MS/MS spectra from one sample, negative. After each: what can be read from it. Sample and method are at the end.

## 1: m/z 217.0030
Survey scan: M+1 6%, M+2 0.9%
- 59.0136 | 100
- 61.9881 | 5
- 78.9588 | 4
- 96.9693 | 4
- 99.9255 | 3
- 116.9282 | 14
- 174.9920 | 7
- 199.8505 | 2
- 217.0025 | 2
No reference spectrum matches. Candidate ion formulas, none certain: C4H11O6P2- 0.16. Fragments with one fitting formula: 59.0136 C2H3O2-. Eluted at 6 s. Collision energy 35.

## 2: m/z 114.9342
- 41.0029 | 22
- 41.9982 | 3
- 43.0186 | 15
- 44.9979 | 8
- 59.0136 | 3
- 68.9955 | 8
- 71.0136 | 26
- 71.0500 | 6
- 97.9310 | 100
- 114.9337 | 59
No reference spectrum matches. Formula: undetermined. The spectrum may be mixed. Eluted at 6 s. Collision energy 35.

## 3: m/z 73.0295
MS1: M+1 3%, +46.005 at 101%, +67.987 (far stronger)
- 44.9979 | 20 CHO2- (loss of C2H4)
- 65.2116 | 4
- 68.6091 | 4
- 70.9603 | 4
- 73.0292 | 100 C3H5O2- precursor
The ion is C3H5O2-. This scan alone may not settle the call. (p = 0.98). Eluted at 6 s. Collision energy 35.
Structure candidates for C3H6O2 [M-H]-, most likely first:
propionate, CCC(=O)O 0.29
none of these 0.71

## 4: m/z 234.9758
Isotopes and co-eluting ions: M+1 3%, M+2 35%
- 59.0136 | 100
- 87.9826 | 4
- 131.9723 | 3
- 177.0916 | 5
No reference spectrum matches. Candidate ion formulas, none certain: C6H4ClN2O6- 0.25. Fragments with one fitting formula: 59.0136 C2H3O2-. Eluted at 7 s. Collision energy 35.

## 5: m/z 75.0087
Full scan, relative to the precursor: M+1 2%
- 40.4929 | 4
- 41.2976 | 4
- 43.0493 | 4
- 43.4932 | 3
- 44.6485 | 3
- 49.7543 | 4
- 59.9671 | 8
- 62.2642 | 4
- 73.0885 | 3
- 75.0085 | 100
The ion is C2H3O3-. Eluted at 8 s. Collision energy 35.

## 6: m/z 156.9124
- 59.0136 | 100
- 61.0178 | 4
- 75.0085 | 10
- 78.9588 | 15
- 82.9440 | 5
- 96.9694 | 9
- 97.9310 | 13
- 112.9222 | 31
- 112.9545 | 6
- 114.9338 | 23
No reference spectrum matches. Formula: undetermined. Precursor loses CO2 to 112.9222. The spectrum may be mixed. Eluted at 8 s. Collision energy 35.

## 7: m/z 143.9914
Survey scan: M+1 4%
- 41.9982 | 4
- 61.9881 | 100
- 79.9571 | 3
Likely salt cluster ion: C2H3NO5Na-. (p = 0.97). Eluted at 9 s. Collision energy 35.

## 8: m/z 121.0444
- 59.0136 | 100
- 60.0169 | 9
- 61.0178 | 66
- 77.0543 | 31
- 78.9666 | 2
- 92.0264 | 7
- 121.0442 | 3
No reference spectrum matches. Formula: undetermined. Precursor loses CO2 to 77.0543. The spectrum may be mixed. Eluted at 9 s. Collision energy 35.

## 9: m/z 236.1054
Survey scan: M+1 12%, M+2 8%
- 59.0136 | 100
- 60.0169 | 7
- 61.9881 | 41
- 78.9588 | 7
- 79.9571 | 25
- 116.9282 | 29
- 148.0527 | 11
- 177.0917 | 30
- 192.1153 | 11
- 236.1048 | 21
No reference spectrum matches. Candidate ion formulas, none certain: C9H19NO4P- 0.12. Precursor loses CO2 to 192.1153. Fragments with one fitting formula: 59.0136 C2H3O2-. Eluted at 9 s. Collision energy 35.

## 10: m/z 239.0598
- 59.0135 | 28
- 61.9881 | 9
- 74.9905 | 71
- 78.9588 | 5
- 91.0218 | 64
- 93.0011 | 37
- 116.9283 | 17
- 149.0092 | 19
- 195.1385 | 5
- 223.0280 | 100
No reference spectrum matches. Candidate ion formulas, none certain: C8H15O6S- 0.79. The first would be C8H16O6S as [M-H]-. Under C8H15O6S-: fragments: 223.0280 C7H11O6S-, 149.0092 C4H5O6-, 93.0011 C2H5O2S-, 91.0218 C3H7OS-, 74.9905 C2H3OS-, 59.0135 C2H3O2-. Precursor loses C6H10O4 to 93.0011. Eluted at 12 s. Collision energy 35.

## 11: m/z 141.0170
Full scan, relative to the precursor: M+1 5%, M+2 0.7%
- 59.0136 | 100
Likely salt cluster ion: C4H6O4Na-. This scan alone may not settle the call. (p = 0.95). Eluted at 13 s. Collision energy 35.

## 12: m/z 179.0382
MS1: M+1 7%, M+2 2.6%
- 59.0136 | 100 C2H3O2-
- 78.9588 | 37
- 92.0266 | 6
- 93.0343 | 2
- 96.9693 | 28
Best ion formula, uncertain: C6H11O4S-. (p = 0.54). Eluted at 14 s. Collision energy 35.

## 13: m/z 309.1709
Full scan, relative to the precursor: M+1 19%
- 59.0136 | 14 C2H3O2-
- 96.9597 | 19
- 99.0085 | 15 C4H3O3-
- 151.0395 | 20 C8H7O3-
- 152.0838 | 100 C9H12O2-•
- 162.1046 | 9
- 179.1074 | 12 C11H15O2-
- 209.1540 | 42 C13H21O2-
- 252.1004 | 7
- 309.1712 | 24 C17H25O5- precursor
C17H25O5-; most likely C17H26O5 as [M-H]-. No structure assigned. (p = 0.74). Eluted at 16 s. Collision energy 35.

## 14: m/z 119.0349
- 59.0136 | 100 C2H3O2- (loss of C2H4O2)
The ion is C4H7O4-. Another ion of the same compound would help confirm this. (p = 0.98) The spectrum may be mixed. Eluted at 17 s. Collision energy 35.

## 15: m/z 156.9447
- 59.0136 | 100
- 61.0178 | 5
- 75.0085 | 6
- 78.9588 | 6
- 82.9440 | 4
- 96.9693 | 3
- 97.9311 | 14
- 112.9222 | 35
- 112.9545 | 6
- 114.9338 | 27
Likely nickel adduct ion: NiC5H2NNa-. (p = 0.86) The spectrum may be mixed. Eluted at 21 s. Collision energy 35.

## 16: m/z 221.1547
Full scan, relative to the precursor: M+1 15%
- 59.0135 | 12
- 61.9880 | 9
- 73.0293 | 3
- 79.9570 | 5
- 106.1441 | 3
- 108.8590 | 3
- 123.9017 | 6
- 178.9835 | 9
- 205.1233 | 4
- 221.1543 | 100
The ion is C14H21O2-. Eluted at 25 s. Collision energy 35.

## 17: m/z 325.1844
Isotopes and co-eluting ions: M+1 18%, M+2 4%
- 59.0137 | 13 C2H3O2-
- 61.9882 | 2
- 79.9573 | 3
- 170.0038 | 3
- 183.0119 | 90 C8H7O3S-
- 184.0197 | 13 C8H8O3S-•
- 197.0276 | 32 C9H9O3S-
- 198.0353 | 13 C9H10O3S-•
- 325.1839 | 100 C18H29O3S- precursor
Tentatively 4-dodecan-6-ylbenzenesulfonic acid, CCCCCCC(CCCCC)c1ccc(S(=O)(=O)O)cc1 or a related isomer (C18H30O3S, [M-H]-). Class: Benzene and substituted derivatives. (p = 0.52). Eluted at 34 s. Collision energy 35.
Structure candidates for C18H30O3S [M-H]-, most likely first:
4-dodecan-3-ylbenzenesulfonic acid, CCCCCCCCCC(CC)c1ccc(S(=O)(=O)O)cc1 0.30
4-dodecan-2-ylbenzenesulfonic acid, CCCCCCCCCCC(C)c1ccc(S(=O)(=O)O)cc1 0.09
4-dodecan-6-ylbenzenesulfonic acid, CCCCCCC(CCCCC)c1ccc(S(=O)(=O)O)cc1 0.03
4-(4,6,8-trimethylnonan-3-yl)benzenesulfonic acid, CCC(c1ccc(S(=O)(=O)O)cc1)C(C)CC(C)CC(C)C 0.03
none of these 0.55

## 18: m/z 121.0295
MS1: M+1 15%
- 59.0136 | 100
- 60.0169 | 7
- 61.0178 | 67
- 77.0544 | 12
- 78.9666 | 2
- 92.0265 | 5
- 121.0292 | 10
C7H5O2-; most likely C7H6O2 as [M-H]-. No structure assigned. Eluted at 41 s. Collision energy 35.

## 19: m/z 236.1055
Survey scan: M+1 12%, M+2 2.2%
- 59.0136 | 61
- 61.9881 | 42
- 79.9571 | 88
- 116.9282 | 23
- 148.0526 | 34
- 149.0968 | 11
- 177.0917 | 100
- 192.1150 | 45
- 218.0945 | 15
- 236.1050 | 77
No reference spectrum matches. Formula: undetermined. Precursor loses H2O to 218.0945, CO2 to 192.1150. Fragments with one fitting formula: 59.0136 C2H3O2-. Eluted at 45 s. Collision energy 35.

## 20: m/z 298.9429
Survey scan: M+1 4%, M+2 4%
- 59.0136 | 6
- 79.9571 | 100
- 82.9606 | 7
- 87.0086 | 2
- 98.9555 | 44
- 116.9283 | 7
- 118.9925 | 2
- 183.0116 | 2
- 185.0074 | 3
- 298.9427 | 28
Likely inorganic or metal-containing ion. (p = 0.80). Eluted at 46 s. Collision energy 35.

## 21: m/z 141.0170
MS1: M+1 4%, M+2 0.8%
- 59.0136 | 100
Likely salt cluster ion: C4H6O4Na-. This scan alone may not settle the call. (p = 0.95). Eluted at 47 s. Collision energy 35.

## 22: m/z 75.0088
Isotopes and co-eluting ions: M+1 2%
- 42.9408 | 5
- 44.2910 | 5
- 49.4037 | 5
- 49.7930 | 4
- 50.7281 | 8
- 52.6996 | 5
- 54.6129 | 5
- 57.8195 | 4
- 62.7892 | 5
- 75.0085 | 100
The ion is C2H3O3-. Eluted at 47 s. Collision energy 35.

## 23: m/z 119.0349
- 59.0136 | 100 C2H3O2- (loss of C2H4O2)
The ion is C4H7O4-. Another ion of the same compound would help confirm this. (p = 0.98) The spectrum may be mixed. Eluted at 48 s. Collision energy 35.

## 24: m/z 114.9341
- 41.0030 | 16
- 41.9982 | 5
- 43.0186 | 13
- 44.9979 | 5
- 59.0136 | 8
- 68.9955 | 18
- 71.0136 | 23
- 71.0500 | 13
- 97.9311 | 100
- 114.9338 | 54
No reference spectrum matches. Formula: undetermined. The spectrum may be mixed. Eluted at 50 s. Collision energy 35.

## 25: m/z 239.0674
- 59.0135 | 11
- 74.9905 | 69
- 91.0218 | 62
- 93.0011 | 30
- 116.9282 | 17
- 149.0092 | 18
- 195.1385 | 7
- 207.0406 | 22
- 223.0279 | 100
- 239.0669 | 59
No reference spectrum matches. Formula: undetermined. Fragments with one fitting formula: 59.0135 C2H3O2-. The spectrum may be mixed. Eluted at 50 s. Collision energy 35.

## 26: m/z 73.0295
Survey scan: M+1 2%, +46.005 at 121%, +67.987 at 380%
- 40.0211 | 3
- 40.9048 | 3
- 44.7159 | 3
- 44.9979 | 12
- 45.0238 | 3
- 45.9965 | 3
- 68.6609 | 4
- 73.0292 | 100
The ion is C3H5O2-. Eluted at 50 s. Collision energy 35.

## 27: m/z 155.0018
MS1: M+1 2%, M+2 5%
- 59.0136 | 100 C2H3O2- (loss of CH4O3S)
Best ion formula, uncertain: C3H7O5S-. This spectrum alone may not be enough to confirm it. (p = 0.84). Eluted at 52 s. Collision energy 35.
Structure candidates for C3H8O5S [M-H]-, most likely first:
LLQ, O=S(=O)(O)CC(O)CO 0.45
2,2-dihydroxypropane-1-sulfonic acid, CC(O)(O)CS(=O)(=O)O 0.03
none of these 0.52

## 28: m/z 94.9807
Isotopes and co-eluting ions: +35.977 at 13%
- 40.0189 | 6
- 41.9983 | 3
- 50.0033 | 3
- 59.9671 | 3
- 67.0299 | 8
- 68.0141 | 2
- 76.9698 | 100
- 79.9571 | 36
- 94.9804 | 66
Likely inorganic or metal-containing ion. (p = 0.80). Eluted at 53 s. Collision energy 35.

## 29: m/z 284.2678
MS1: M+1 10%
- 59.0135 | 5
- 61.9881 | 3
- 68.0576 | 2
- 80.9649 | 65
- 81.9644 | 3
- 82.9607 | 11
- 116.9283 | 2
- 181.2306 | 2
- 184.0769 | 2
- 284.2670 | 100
The ion is C18H35O2-. What was isolated is the M+1 isotope of that ion. Eluted at 54 s. Collision energy 35.

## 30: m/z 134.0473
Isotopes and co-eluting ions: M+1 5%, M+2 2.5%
- 41.9983 | 3
- 65.0143 | 10 C3HN2- (loss of C2H3N3)
- 68.0253 | 3
- 79.9571 | 2
- 80.9649 | 12
- 92.0252 | 28 C4H2N3- (loss of CH2N2)
- 107.0360 | 62 C4H3N4- (loss of HCN)
- 116.9206 | 2
- 134.0469 | 100 C5H4N5- precursor
[M-H]- of C5H5N5; probably Adenine, Nc1nc[nH]c2ncnc1-2 or a near isomer. (p = 0.74). Eluted at 54 s. Collision energy 35.
Structure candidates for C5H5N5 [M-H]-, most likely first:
Adenine, Nc1nc[nH]c2ncnc1-2 0.47
none of these 0.53

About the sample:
Source: Homo sapiens
Mass spectrometer: Thermo Orbitrap Fusion Lumos Tribrid
Preparation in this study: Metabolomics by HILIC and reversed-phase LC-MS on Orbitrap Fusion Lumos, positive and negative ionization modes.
Method: HILIC negative mode
Treatment: untreated control
Material: CAR-T cells
Health: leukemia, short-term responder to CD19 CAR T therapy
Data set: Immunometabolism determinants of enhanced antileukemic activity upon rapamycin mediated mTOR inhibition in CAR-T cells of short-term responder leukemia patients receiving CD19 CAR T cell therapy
